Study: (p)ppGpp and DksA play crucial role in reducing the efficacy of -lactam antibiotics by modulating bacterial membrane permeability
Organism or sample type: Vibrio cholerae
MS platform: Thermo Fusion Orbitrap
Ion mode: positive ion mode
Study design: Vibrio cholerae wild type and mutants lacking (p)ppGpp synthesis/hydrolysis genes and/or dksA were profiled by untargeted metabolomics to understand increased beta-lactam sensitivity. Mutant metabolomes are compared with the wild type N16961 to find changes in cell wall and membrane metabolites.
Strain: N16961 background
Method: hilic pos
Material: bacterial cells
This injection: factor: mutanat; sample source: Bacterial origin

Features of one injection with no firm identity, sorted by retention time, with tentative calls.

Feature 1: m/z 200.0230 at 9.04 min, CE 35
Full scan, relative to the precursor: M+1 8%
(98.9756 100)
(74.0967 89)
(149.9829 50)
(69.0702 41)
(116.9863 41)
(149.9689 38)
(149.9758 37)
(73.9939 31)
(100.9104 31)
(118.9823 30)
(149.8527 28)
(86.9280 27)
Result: Likely inorganic or metal-containing ion.

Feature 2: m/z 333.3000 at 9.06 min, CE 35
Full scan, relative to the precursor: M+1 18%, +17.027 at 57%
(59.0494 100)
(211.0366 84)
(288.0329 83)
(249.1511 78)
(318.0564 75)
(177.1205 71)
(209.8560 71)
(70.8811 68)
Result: The ion is C19H41O4+. A better scan would help confirm this. Much of the strong signal is not assigned to this ion.

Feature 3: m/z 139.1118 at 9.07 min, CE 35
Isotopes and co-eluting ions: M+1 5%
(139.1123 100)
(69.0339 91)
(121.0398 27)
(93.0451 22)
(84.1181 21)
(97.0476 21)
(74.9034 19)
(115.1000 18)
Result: The ion is C9H15O+. A better scan would help confirm this.

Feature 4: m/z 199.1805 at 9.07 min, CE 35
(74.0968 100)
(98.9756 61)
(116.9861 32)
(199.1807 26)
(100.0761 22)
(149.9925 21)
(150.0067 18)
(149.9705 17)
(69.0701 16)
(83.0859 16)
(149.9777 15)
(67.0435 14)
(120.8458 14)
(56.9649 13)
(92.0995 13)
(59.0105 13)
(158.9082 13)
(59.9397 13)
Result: The ion is C11H23N2O+. A better scan would help confirm this. Much of the strong signal is not assigned to this ion. The spectrum may be mixed.

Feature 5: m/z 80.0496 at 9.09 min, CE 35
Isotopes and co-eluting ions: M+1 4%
(80.0499 100) (C5H6N+ (precursor))
(53.0389 9) (C4H5+)
(52.7450 2)
(54.4081 2)
(60.3654 2)
(64.2594 2)
Result: The ion is C5H6N+. A better scan would help confirm this.

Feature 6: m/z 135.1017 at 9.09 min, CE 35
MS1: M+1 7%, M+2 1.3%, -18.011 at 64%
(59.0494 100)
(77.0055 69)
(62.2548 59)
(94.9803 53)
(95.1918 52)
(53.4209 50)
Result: Likely formula C6H14O3 ([M+H]+, ion C6H15O3+). Much of the strong signal is not assigned to this ion.

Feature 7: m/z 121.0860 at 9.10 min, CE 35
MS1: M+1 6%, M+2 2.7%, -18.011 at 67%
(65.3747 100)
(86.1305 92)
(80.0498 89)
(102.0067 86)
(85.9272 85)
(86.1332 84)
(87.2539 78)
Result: Best ion formula, uncertain: C5H13O3+. Much of the strong signal is not assigned to this ion.

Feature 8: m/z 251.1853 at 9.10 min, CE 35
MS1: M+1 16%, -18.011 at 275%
(59.0495 100) (C3H7O+)
(57.0337 14) (C3H5O+)
(176.8761 12)
(117.0916 7) (C6H13O2+)
(228.9646 7)
(142.1423 5)
(112.8959 5)
(53.0816 5)
(81.0326 5)
Result: Tentatively Tetrapropylene glycol, CC(O)COC(C)COC(C)COC(C)CO (C12H26O5, [M+H]+). Class: Organooxygen compounds.
Ranked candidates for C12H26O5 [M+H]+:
  Tetrapropylene glycol, CC(O)COC(C)COC(C)COC(C)CO (53%)
  CC(O)COC(C)COCC(C)OCC(C)O (6%)
  1-[2-[2-(2-hydroxypropoxy)propoxy]propoxy]propan-2-ol, CC(O)COCC(C)OCC(C)OCC(C)O (5%)
  CC(O)COCC(C)OC(C)COCC(C)O (5%)
  3-[3-[3-(3-hydroxypropoxy)propoxy]propoxy]propan-1-ol, OCCCOCCCOCCCOCCCO (5%)
  something else (26%)

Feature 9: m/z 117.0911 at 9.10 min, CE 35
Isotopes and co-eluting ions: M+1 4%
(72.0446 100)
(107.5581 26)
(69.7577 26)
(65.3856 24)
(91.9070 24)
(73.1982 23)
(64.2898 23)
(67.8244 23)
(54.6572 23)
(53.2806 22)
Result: Best ion formula, uncertain: C6H13O2+. Much of the strong signal is not assigned to this ion.

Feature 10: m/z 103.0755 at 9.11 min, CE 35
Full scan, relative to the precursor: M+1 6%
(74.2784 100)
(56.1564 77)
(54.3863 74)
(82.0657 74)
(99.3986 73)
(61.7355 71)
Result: The ion is C5H11O2+. A better scan would help confirm this. Much of the strong signal is not assigned to this ion.

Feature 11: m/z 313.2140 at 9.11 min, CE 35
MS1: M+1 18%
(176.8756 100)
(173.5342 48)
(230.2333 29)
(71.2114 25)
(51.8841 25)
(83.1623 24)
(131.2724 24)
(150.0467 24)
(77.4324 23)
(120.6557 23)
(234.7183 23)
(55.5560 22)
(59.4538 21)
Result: The ion is C16H34KO3+. This ion alone may not settle the call. Much of the strong signal is not assigned to this ion.

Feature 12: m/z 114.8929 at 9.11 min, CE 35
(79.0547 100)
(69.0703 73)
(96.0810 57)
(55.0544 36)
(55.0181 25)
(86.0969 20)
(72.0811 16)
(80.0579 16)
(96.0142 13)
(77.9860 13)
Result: Unassigned. The spectrum may be mixed.

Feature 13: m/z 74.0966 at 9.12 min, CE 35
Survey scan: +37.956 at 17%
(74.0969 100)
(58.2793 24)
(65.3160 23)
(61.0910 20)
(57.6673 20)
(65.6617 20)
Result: Best ion formula, uncertain: C4H12N+. A better scan would help confirm this. Much of the strong signal is not assigned to this ion.

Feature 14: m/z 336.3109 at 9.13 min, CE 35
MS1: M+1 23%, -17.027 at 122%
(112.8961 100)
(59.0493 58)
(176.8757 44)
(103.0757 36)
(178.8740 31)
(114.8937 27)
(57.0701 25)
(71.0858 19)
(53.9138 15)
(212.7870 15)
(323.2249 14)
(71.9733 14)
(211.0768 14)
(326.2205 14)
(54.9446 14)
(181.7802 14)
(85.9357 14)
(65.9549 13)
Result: Best ion formula, uncertain: C18H42NO4+. A better scan would help confirm this. Much of the strong signal is not assigned to this ion.

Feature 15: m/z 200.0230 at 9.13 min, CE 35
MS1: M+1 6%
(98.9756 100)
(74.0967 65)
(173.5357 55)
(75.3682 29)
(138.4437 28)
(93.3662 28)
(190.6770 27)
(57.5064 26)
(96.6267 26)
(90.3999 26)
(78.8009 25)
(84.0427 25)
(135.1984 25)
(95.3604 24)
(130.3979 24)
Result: Likely inorganic or metal-containing ion. A better scan would help confirm this.

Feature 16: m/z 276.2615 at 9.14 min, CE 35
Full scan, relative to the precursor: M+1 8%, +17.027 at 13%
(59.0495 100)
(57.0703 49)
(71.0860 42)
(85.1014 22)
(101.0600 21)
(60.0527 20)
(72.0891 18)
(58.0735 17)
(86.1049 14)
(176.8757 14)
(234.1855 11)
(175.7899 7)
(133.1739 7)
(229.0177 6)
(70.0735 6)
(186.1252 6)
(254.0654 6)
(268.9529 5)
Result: Likely formula C16H34O3 ([M+H]+, ion C16H35O3+). The selected precursor is its M+1 isotope peak.

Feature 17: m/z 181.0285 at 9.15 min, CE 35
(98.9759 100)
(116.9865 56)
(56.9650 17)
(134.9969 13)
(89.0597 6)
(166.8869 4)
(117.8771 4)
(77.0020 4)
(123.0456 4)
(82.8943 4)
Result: Likely inorganic or metal-containing ion.

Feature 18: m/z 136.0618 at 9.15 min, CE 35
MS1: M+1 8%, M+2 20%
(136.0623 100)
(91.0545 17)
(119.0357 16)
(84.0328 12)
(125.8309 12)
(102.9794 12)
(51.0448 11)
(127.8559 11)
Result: Best ion formula, uncertain: C5H6N5+.

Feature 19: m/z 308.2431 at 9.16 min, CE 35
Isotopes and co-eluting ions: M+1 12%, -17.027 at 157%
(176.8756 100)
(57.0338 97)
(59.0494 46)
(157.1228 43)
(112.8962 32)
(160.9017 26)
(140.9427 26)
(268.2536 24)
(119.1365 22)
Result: Best ion formula, uncertain: C15H34NO5+. This ion alone may not settle the call. Much of the strong signal is not assigned to this ion.

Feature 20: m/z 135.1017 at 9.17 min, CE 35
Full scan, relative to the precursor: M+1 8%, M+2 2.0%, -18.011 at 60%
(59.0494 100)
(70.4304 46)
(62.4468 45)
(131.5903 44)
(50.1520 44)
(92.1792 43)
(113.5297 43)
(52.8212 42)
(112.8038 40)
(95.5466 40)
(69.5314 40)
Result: The ion is C6H15O3+. A better scan would help confirm this. Much of the strong signal is not assigned to this ion.

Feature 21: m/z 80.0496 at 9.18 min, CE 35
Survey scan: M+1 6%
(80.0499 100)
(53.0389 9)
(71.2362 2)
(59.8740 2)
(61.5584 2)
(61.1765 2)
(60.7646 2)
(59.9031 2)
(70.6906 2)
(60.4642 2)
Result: The ion is C5H6N+. A better scan would help confirm this.

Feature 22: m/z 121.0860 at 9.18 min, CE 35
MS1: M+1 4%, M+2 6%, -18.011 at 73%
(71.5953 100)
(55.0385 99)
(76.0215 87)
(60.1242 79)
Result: The ion is C5H13O3+. This ion alone may not settle the call. Much of the strong signal is not assigned to this ion.

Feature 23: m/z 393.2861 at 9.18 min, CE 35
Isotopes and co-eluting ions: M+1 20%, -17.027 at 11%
(376.2608 100) (C21H34N3O3+)
(57.0701 7) (C4H9+)
(302.1870 6)
(112.8962 5)
(176.8757 5)
(209.1285 4) (C11H17N2O2+)
(275.1764 4)
(293.1867 4)
(292.2029 3)
(274.0410 3)
(80.0965 3)
Result: Tentatively CC(C)(C)C(=O)Nc1cc(NC(=O)C(C)(C)C)cc(NC(=O)C(C)(C)C)c1 or a related isomer (C21H33N3O3, [M+NH4]+). Class: Benzene and substituted derivatives.
Ranked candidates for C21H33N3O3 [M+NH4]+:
  CC(C)(C)C(=O)Nc1cc(NC(=O)C(C)(C)C)cc(NC(=O)C(C)(C)C)c1 (43%)
  something else (57%)

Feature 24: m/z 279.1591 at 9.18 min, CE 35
(149.0239 100) (C8H5O3+)
(59.0495 41) (C3H7O+)
(57.0702 30) (C4H9+)
(103.0758 30) (C5H11O2+)
(71.0860 13) (C5H11+)
(219.0583 13)
(201.0468 8)
(85.1015 7) (C6H13+)
(121.0861 7) (C5H13O3+)
(60.0528 6)
(104.0790 5)
(72.0892 4)
(121.0291 3)
(86.1050 3)
Result: Likely formula C16H22O4 ([M+H]+, ion C16H23O4+). The spectrum may be mixed.
Ranked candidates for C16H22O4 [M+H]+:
  Octyl hydrogen phthalate, CCCCCCCCOC(=O)c1ccccc1C(=O)O (21%)
  Diisobutyl phthalate, CC(C)COC(=O)c1ccccc1C(=O)OCC(C)C (8%)
  Dibutyl phthalate, CCCCOC(=O)c1ccccc1C(=O)OCCCC (6%)
  something else (65%)

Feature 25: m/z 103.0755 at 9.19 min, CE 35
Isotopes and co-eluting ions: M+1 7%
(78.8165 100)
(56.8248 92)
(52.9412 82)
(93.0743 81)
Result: Best ion formula, uncertain: C5H11O2+. A better scan would help confirm this. Much of the strong signal is not assigned to this ion.
